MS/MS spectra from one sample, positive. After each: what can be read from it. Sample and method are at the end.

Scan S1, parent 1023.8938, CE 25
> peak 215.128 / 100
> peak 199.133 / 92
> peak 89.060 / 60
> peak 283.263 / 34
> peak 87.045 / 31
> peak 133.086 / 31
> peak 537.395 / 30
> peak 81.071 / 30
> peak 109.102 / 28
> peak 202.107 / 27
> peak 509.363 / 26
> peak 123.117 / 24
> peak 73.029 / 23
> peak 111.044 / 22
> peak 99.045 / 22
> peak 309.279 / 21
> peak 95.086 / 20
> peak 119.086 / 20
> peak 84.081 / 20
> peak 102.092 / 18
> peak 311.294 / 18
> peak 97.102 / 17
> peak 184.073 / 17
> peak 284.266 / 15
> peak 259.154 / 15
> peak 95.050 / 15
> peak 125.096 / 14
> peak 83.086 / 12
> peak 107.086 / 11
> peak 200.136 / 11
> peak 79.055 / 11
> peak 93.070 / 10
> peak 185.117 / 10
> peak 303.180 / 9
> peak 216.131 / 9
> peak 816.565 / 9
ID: Small ions: 111.044 C6H7O2+, 109.102 C8H13+, 107.086 C8H11+, 102.092 C5H12NO+, 99.045 C5H7O2+, 97.102 C7H13+, 95.086 C7H11+, 95.050 C6H7O+, 93.070 C7H9+, 89.060 C4H9O2+, 87.045 C4H7O2+, 84.081 C5H10N+, 83.086 C6H11+, 81.071 C6H9+, 79.055 C6H7+, 73.029 C3H5O2+. Commonly read as 89.060 (polyethylene glycol unit), 84.081 (lysine or pipecolate immonium), though other structures fit.

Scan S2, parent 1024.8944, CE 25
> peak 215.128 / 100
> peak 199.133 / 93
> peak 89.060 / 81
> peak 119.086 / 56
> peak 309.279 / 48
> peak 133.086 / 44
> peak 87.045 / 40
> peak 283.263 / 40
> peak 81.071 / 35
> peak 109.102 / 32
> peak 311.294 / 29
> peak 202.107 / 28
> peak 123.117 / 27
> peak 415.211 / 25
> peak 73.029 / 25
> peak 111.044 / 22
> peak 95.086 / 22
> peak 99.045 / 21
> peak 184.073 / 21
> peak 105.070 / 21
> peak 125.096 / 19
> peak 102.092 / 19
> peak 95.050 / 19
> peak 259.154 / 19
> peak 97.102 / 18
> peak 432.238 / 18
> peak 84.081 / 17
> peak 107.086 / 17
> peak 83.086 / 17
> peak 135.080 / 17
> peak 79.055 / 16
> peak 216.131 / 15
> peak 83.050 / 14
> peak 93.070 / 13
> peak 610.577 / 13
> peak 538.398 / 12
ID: Small ions: 111.044 C6H7O2+, 109.102 C8H13+, 107.086 C8H11+, 105.070 C8H9+, 102.092 C5H12NO+, 99.045 C5H7O2+, 97.102 C7H13+, 95.086 C7H11+, 95.050 C6H7O+, 93.070 C7H9+, 89.060 C4H9O2+, 87.045 C4H7O2+, 84.081 C5H10N+, 83.086 C6H11+, 83.050 C5H7O+, 81.071 C6H9+, 79.055 C6H7+, 73.029 C3H5O2+. Commonly read as 89.060 (polyethylene glycol unit), 84.081 (lysine or pipecolate immonium), though other structures fit.

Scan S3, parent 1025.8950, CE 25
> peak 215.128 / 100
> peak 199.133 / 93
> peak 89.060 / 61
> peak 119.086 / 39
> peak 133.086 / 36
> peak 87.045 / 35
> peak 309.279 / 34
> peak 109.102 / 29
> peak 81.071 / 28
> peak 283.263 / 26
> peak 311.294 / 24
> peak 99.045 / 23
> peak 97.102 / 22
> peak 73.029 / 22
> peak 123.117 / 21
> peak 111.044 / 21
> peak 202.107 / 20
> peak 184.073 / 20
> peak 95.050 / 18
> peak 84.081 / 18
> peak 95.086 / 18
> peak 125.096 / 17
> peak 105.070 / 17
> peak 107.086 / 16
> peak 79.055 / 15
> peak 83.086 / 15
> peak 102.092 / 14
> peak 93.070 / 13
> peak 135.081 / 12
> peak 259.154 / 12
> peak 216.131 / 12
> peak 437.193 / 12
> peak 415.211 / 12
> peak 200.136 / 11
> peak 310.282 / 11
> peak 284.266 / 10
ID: Small ions: 111.044 C6H7O2+, 109.102 C8H13+, 107.086 C8H11+, 105.070 C8H9+, 102.092 C5H12NO+, 99.045 C5H7O2+, 97.102 C7H13+, 95.086 C7H11+, 95.050 C6H7O+, 93.070 C7H9+, 89.060 C4H9O2+, 87.045 C4H7O2+, 84.081 C5H10N+, 83.086 C6H11+, 81.071 C6H9+, 79.055 C6H7+, 73.029 C3H5O2+. Commonly read as 89.060 (polyethylene glycol unit), 84.081 (lysine or pipecolate immonium), though other structures fit.

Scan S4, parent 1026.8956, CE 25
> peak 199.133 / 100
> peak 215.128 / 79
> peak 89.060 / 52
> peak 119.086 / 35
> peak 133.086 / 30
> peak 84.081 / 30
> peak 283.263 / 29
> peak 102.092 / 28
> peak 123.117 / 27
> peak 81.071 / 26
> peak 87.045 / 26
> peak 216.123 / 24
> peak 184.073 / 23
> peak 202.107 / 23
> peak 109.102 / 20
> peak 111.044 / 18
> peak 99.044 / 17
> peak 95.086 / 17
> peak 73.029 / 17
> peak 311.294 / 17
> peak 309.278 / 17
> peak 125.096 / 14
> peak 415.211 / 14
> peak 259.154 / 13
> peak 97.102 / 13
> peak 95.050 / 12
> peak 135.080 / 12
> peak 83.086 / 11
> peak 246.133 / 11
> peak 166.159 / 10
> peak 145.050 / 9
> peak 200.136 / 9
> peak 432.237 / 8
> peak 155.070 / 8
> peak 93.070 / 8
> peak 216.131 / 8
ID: Small ions: 111.044 C6H7O2+, 109.102 C8H13+, 102.092 C5H12NO+, 99.044 C5H7O2+, 97.102 C7H13+, 95.086 C7H11+, 95.050 C6H7O+, 93.070 C7H9+, 89.060 C4H9O2+, 87.045 C4H7O2+, 84.081 C5H10N+, 83.086 C6H11+, 81.071 C6H9+, 73.029 C3H5O2+. Commonly read as 89.060 (polyethylene glycol unit), 84.081 (lysine or pipecolate immonium), though other structures fit.

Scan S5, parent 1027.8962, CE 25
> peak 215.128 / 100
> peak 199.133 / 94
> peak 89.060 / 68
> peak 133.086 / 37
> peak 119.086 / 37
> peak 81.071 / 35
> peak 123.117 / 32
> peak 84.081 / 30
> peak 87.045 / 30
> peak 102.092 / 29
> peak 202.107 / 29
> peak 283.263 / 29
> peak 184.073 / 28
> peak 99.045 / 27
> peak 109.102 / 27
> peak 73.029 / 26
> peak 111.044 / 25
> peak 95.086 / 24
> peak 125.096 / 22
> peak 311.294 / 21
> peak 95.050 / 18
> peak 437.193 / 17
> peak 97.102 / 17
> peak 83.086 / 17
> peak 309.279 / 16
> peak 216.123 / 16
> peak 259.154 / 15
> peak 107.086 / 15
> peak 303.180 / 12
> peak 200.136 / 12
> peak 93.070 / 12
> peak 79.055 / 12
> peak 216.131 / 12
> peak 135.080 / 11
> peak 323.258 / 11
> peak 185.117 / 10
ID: Small ions: 111.044 C6H7O2+, 109.102 C8H13+, 107.086 C8H11+, 102.092 C5H12NO+, 99.045 C5H7O2+, 97.102 C7H13+, 95.086 C7H11+, 95.050 C6H7O+, 93.070 C7H9+, 89.060 C4H9O2+, 87.045 C4H7O2+, 84.081 C5H10N+, 83.086 C6H11+, 81.071 C6H9+, 79.055 C6H7+, 73.029 C3H5O2+. Commonly read as 89.060 (polyethylene glycol unit), 84.081 (lysine or pipecolate immonium), though other structures fit.

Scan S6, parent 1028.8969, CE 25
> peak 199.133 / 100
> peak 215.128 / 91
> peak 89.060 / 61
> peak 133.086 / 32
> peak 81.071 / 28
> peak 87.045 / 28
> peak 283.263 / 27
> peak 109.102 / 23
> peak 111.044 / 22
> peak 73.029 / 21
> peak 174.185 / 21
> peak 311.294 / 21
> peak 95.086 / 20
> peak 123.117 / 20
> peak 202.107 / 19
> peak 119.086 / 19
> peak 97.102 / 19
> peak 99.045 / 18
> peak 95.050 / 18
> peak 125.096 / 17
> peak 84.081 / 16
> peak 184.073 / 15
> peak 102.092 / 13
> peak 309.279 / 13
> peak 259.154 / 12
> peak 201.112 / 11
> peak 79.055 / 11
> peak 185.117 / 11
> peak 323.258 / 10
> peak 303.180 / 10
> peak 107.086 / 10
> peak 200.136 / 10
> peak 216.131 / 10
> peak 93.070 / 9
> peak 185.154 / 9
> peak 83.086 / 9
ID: Small ions: 111.044 C6H7O2+, 109.102 C8H13+, 107.086 C8H11+, 102.092 C5H12NO+, 99.045 C5H7O2+, 97.102 C7H13+, 95.086 C7H11+, 95.050 C6H7O+, 93.070 C7H9+, 89.060 C4H9O2+, 87.045 C4H7O2+, 84.081 C5H10N+, 83.086 C6H11+, 81.071 C6H9+, 79.055 C6H7+, 73.029 C3H5O2+. Commonly read as 89.060 (polyethylene glycol unit), 84.081 (lysine or pipecolate immonium), though other structures fit.

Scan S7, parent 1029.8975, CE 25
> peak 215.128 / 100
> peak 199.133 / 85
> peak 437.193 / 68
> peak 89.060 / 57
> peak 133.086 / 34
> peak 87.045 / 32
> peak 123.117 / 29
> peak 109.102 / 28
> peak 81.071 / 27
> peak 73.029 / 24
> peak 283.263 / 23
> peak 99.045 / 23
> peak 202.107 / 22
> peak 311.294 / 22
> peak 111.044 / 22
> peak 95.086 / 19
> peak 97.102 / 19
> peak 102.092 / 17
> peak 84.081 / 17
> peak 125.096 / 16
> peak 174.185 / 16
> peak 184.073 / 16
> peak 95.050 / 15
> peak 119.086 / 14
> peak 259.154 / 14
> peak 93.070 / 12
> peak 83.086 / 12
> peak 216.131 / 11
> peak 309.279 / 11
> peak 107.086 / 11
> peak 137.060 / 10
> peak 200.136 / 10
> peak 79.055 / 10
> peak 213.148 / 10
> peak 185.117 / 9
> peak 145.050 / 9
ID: Small ions: 111.044 C6H7O2+, 109.102 C8H13+, 107.086 C8H11+, 102.092 C5H12NO+, 99.045 C5H7O2+, 97.102 C7H13+, 95.086 C7H11+, 95.050 C6H7O+, 93.070 C7H9+, 89.060 C4H9O2+, 87.045 C4H7O2+, 84.081 C5H10N+, 83.086 C6H11+, 81.071 C6H9+, 79.055 C6H7+, 73.029 C3H5O2+. Commonly read as 89.060 (polyethylene glycol unit), 84.081 (lysine or pipecolate immonium), though other structures fit.

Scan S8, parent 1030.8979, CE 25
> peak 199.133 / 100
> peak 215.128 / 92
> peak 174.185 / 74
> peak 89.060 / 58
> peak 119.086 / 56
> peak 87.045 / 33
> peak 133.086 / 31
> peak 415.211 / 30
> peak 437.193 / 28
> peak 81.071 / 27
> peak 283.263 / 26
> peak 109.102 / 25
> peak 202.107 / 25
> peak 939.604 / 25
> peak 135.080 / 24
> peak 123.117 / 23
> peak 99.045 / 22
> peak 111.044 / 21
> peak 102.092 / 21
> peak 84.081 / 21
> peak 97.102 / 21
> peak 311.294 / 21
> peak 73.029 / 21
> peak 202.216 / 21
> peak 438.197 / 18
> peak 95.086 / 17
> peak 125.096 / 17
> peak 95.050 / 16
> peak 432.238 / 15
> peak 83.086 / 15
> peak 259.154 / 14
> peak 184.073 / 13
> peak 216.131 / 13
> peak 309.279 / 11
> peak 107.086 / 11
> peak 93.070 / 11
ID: Small ions: 111.044 C6H7O2+, 109.102 C8H13+, 107.086 C8H11+, 102.092 C5H12NO+, 99.045 C5H7O2+, 97.102 C7H13+, 95.086 C7H11+, 95.050 C6H7O+, 93.070 C7H9+, 89.060 C4H9O2+, 87.045 C4H7O2+, 84.081 C5H10N+, 83.086 C6H11+, 81.071 C6H9+, 73.029 C3H5O2+. Commonly read as 89.060 (polyethylene glycol unit), 84.081 (lysine or pipecolate immonium), though other structures fit.

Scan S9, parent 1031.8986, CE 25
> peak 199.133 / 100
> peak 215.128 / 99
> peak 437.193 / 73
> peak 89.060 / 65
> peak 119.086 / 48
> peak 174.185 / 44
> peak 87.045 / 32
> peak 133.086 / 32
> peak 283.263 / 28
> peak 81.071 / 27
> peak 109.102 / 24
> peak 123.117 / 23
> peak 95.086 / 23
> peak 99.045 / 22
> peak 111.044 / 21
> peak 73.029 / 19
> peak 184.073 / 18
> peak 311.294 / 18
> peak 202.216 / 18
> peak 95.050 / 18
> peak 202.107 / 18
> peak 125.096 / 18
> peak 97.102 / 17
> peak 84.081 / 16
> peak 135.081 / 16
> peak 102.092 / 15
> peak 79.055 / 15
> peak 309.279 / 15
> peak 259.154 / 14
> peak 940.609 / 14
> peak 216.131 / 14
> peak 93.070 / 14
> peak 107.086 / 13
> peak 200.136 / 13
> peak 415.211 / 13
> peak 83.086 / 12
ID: Small ions: 111.044 C6H7O2+, 109.102 C8H13+, 107.086 C8H11+, 102.092 C5H12NO+, 99.045 C5H7O2+, 97.102 C7H13+, 95.086 C7H11+, 95.050 C6H7O+, 93.070 C7H9+, 89.060 C4H9O2+, 87.045 C4H7O2+, 84.081 C5H10N+, 83.086 C6H11+, 81.071 C6H9+, 79.055 C6H7+, 73.029 C3H5O2+. Commonly read as 89.060 (polyethylene glycol unit), 84.081 (lysine or pipecolate immonium), though other structures fit.

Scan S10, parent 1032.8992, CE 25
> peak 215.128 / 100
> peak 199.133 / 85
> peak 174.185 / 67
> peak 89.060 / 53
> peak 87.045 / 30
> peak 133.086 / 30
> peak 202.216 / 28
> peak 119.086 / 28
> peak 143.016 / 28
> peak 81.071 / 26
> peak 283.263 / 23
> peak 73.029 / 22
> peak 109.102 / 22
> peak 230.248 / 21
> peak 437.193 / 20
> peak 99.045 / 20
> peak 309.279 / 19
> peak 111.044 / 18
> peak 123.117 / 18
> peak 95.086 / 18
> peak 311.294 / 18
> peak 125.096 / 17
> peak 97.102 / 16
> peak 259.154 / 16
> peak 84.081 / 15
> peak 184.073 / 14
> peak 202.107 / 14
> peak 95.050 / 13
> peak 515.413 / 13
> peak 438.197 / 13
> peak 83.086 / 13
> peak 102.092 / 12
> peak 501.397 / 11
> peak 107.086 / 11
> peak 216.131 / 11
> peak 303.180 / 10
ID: Small ions: 111.044 C6H7O2+, 109.102 C8H13+, 107.086 C8H11+, 102.092 C5H12NO+, 99.045 C5H7O2+, 97.102 C7H13+, 95.086 C7H11+, 95.050 C6H7O+, 89.060 C4H9O2+, 87.045 C4H7O2+, 84.081 C5H10N+, 83.086 C6H11+, 81.071 C6H9+, 73.029 C3H5O2+. Commonly read as 89.060 (polyethylene glycol unit), though other structures fit.

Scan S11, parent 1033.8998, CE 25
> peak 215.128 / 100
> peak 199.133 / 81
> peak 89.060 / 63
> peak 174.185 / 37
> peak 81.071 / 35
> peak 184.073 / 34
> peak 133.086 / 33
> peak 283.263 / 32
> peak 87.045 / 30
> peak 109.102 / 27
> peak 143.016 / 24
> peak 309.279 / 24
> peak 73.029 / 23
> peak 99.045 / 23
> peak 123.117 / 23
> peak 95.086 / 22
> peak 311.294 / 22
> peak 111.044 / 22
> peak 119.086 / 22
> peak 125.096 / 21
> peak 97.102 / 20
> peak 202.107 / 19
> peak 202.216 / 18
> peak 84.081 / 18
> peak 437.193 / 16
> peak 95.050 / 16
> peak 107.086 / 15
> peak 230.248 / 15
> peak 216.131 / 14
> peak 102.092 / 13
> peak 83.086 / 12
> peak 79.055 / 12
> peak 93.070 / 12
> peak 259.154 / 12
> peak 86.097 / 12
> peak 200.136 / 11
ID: Small ions: 111.044 C6H7O2+, 109.102 C8H13+, 107.086 C8H11+, 102.092 C5H12NO+, 99.045 C5H7O2+, 97.102 C7H13+, 95.086 C7H11+, 95.050 C6H7O+, 93.070 C7H9+, 89.060 C4H9O2+, 87.045 C4H7O2+, 86.097 C5H12N+, 84.081 C5H10N+, 83.086 C6H11+, 81.071 C6H9+, 79.055 C6H7+, 73.029 C3H5O2+. Commonly read as 89.060 (polyethylene glycol unit), 84.081 (lysine or pipecolate immonium), though other structures fit.

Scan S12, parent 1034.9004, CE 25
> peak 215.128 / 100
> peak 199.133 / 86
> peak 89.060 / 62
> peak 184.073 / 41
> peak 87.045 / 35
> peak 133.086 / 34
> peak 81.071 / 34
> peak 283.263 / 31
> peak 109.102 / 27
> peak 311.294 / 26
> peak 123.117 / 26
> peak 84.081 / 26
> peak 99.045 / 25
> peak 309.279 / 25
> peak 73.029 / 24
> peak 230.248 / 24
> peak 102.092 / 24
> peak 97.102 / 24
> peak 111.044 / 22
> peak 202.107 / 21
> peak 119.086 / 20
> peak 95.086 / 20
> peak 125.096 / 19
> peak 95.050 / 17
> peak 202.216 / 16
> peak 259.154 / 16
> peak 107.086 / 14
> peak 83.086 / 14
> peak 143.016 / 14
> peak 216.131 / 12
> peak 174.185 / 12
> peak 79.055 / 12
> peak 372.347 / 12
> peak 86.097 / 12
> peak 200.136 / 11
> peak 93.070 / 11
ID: Small ions: 111.044 C6H7O2+, 109.102 C8H13+, 107.086 C8H11+, 102.092 C5H12NO+, 99.045 C5H7O2+, 97.102 C7H13+, 95.086 C7H11+, 95.050 C6H7O+, 93.070 C7H9+, 89.060 C4H9O2+, 87.045 C4H7O2+, 86.097 C5H12N+, 84.081 C5H10N+, 83.086 C6H11+, 81.071 C6H9+, 79.055 C6H7+, 73.029 C3H5O2+. Commonly read as 89.060 (polyethylene glycol unit), 84.081 (lysine or pipecolate immonium), though other structures fit.

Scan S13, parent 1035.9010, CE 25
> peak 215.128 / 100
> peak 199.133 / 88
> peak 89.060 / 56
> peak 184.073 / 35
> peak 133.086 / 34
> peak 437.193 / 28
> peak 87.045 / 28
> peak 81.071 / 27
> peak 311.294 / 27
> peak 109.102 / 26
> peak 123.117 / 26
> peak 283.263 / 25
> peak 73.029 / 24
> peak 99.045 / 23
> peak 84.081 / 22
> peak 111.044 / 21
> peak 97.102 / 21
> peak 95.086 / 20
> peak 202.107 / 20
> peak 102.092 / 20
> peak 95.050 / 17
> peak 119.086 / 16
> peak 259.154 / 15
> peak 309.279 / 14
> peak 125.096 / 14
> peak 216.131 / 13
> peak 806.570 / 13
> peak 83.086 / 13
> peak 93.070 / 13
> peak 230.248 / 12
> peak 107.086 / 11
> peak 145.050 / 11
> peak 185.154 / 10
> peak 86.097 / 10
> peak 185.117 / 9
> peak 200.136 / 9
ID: Small ions: 111.044 C6H7O2+, 109.102 C8H13+, 107.086 C8H11+, 102.092 C5H12NO+, 99.045 C5H7O2+, 97.102 C7H13+, 95.086 C7H11+, 95.050 C6H7O+, 93.070 C7H9+, 89.060 C4H9O2+, 87.045 C4H7O2+, 86.097 C5H12N+, 84.081 C5H10N+, 83.086 C6H11+, 81.071 C6H9+, 73.029 C3H5O2+. Commonly read as 89.060 (polyethylene glycol unit), 84.081 (lysine or pipecolate immonium), though other structures fit.

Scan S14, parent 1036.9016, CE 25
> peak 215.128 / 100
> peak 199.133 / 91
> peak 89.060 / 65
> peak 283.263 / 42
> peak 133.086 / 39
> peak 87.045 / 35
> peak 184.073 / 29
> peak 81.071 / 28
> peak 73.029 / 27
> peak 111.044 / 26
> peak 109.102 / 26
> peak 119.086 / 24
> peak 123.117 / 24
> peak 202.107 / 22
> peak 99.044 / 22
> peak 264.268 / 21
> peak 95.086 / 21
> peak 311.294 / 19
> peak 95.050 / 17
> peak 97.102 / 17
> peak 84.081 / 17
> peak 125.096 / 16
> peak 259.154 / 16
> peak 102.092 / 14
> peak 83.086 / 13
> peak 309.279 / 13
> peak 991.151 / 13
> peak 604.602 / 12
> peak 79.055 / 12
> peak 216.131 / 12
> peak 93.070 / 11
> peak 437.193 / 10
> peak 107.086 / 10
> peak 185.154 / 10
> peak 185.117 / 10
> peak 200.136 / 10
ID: Small ions: 111.044 C6H7O2+, 109.102 C8H13+, 107.086 C8H11+, 102.092 C5H12NO+, 99.044 C5H7O2+, 97.102 C7H13+, 95.086 C7H11+, 95.050 C6H7O+, 93.070 C7H9+, 89.060 C4H9O2+, 87.045 C4H7O2+, 84.081 C5H10N+, 83.086 C6H11+, 81.071 C6H9+, 79.055 C6H7+, 73.029 C3H5O2+. Commonly read as 89.060 (polyethylene glycol unit), 84.081 (lysine or pipecolate immonium), though other structures fit.

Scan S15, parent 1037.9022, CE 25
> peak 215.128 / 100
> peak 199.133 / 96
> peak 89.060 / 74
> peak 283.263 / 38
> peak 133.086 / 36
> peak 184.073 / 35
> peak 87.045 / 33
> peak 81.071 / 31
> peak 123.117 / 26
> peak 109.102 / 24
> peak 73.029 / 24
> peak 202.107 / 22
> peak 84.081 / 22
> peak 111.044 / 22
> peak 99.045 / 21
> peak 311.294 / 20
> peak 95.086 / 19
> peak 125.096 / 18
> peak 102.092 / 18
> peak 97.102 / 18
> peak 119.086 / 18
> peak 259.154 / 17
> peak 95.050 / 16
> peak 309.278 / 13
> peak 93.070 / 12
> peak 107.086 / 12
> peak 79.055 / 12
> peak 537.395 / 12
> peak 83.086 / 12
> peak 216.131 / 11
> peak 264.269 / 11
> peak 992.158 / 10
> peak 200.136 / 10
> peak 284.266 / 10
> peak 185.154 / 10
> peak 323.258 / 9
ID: Small ions: 111.044 C6H7O2+, 109.102 C8H13+, 107.086 C8H11+, 102.092 C5H12NO+, 99.045 C5H7O2+, 97.102 C7H13+, 95.086 C7H11+, 95.050 C6H7O+, 93.070 C7H9+, 89.060 C4H9O2+, 87.045 C4H7O2+, 84.081 C5H10N+, 83.086 C6H11+, 81.071 C6H9+, 79.055 C6H7+, 73.029 C3H5O2+. Commonly read as 89.060 (polyethylene glycol unit), 84.081 (lysine or pipecolate immonium), though other structures fit.

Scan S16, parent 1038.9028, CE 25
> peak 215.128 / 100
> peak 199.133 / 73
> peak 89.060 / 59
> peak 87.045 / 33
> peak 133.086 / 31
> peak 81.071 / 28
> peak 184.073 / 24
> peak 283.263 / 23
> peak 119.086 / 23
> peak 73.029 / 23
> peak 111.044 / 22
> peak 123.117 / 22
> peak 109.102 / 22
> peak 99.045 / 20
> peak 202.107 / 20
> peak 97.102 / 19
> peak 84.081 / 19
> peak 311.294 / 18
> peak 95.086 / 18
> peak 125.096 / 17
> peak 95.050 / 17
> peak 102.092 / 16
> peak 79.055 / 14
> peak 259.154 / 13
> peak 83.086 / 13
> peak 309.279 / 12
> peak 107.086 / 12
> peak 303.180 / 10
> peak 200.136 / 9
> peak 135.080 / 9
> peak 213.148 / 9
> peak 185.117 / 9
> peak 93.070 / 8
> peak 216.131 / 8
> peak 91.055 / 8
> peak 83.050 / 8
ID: Small ions: 111.044 C6H7O2+, 109.102 C8H13+, 107.086 C8H11+, 102.092 C5H12NO+, 99.045 C5H7O2+, 97.102 C7H13+, 95.086 C7H11+, 95.050 C6H7O+, 93.070 C7H9+, 91.055 C7H7+, 89.060 C4H9O2+, 87.045 C4H7O2+, 84.081 C5H10N+, 83.086 C6H11+, 83.050 C5H7O+, 81.071 C6H9+, 79.055 C6H7+, 73.029 C3H5O2+. Commonly read as 89.060 (polyethylene glycol unit), 84.081 (lysine or pipecolate immonium), though other structures fit.

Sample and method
Organism: Mus musculus
Instrument: Thermo Q Exactive Plus Orbitrap
Study design: Mice were orally gavaged weekly for 12 weeks with 50 nm nanoplastic or 500 nm microplastic polystyrene particles, or PBS as control. Liver lipidomics was used to assess changes in hepatic lipid metabolism after particle ingestion.
Sample metadata: time: 12 weeks; treatment: vehicle (PBS); material: liver; chromatography: None (Direct infusion); condition: PBS
Data set: Investigation of Hepatic Lipid Alterations Following and Nanoplastic-Ingestion
Repository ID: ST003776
